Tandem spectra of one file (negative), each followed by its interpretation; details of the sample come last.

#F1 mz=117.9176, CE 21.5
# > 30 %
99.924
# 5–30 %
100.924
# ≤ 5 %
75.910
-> Reads as inorganic or metal-containing ion. A better scan would help confirm this. (p = 0.78) The spectrum may be mixed. RT 36.4 min.

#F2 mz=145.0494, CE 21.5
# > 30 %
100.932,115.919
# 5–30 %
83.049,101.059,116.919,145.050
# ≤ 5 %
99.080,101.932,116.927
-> Reads as inorganic or metal-containing ion. (p = 0.80) The spectrum may be mixed. RT 36.4 min.

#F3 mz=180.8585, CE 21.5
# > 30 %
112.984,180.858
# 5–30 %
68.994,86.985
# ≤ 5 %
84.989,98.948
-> Reads as inorganic or metal-containing ion. (p = 0.80) The spectrum may be mixed. RT 36.4 min.

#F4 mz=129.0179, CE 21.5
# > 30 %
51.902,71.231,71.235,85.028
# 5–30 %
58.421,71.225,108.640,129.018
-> Reads as inorganic or metal-containing ion. A better scan would help confirm this. (p = 0.78) The spectrum may be mixed. RT 36.5 min.

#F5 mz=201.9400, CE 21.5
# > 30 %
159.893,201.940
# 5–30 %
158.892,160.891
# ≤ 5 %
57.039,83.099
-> Reads as inorganic or metal-containing ion. (p = 0.80). RT 36.4 min.

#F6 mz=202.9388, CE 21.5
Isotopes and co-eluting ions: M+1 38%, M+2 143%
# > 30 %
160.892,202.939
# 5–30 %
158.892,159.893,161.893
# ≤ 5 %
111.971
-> Reads as inorganic or metal-containing ion. (p = 0.80). RT 36.4 min.

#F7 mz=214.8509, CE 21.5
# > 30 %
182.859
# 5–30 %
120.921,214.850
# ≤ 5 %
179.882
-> Reads as inorganic or metal-containing ion. A better scan would help confirm this. (p = 0.78) The spectrum may be mixed. RT 36.5 min.

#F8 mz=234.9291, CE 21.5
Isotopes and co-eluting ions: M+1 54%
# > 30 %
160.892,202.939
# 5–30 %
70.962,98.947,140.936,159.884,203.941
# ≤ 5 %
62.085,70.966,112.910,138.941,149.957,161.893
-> Reads as inorganic or metal-containing ion. (p = 0.80). RT 36.4 min.

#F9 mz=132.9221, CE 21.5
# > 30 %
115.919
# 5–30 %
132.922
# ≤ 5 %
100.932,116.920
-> Reads as inorganic or metal-containing ion. A better scan would help confirm this. (p = 0.76). RT 36.4 min.

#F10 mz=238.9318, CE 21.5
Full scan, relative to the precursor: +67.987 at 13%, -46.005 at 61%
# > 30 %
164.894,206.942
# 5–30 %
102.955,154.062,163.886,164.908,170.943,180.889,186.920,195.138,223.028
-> Reads as inorganic or metal-containing ion. (p = 0.80). RT 36.4 min.

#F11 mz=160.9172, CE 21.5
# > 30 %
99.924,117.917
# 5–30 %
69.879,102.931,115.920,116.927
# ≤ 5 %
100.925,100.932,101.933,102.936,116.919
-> Reads as inorganic or metal-containing ion. (p = 0.80) The spectrum may be mixed. RT 36.4 min.

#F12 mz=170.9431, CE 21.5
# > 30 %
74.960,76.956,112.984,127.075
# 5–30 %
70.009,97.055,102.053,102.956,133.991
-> Reads as inorganic or metal-containing ion. (p = 0.80) The spectrum may be mixed. RT 36.5 min.

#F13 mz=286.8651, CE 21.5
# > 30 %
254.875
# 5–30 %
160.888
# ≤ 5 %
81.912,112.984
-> Reads as inorganic or metal-containing ion. A better scan would help confirm this. (p = 0.78). RT 36.4 min.

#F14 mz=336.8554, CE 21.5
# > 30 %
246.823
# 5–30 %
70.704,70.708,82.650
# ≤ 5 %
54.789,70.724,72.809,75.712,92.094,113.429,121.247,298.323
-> Reads as inorganic or metal-containing ion. A better scan would help confirm this. (p = 0.78). RT 36.5 min.

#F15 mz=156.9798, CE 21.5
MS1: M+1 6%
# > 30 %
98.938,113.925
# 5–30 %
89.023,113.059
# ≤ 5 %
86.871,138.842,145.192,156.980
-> Reads as inorganic or metal-containing ion. (p = 0.80). RT 36.4 min.

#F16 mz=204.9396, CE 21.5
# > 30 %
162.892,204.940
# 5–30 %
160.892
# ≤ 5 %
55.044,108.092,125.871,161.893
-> Reads as inorganic or metal-containing ion. (p = 0.80). RT 36.4 min.

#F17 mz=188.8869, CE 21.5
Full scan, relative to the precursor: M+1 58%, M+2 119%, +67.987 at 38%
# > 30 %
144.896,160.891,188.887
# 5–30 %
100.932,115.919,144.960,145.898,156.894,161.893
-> Reads as inorganic or metal-containing ion. (p = 0.80). RT 36.5 min.

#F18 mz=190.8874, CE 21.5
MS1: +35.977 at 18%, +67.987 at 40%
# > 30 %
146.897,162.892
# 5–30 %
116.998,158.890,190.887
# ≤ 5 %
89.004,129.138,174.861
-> Reads as inorganic or metal-containing ion. (p = 0.80). RT 36.5 min.

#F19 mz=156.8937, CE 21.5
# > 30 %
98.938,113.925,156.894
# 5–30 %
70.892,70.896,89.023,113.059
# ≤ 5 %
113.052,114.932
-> Reads as inorganic or metal-containing ion. (p = 0.80) The spectrum may be mixed. RT 36.5 min.

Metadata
Species: Solanum lycopersicum
MS platform: Thermo Q Exactive Plus Orbitrap
Treatment: hypoxia (48 h waterlogging)
Extract: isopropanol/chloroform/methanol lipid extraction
Material: roots
Strain: Moneymaker
Method: C30 reversed phase, negative mode
Run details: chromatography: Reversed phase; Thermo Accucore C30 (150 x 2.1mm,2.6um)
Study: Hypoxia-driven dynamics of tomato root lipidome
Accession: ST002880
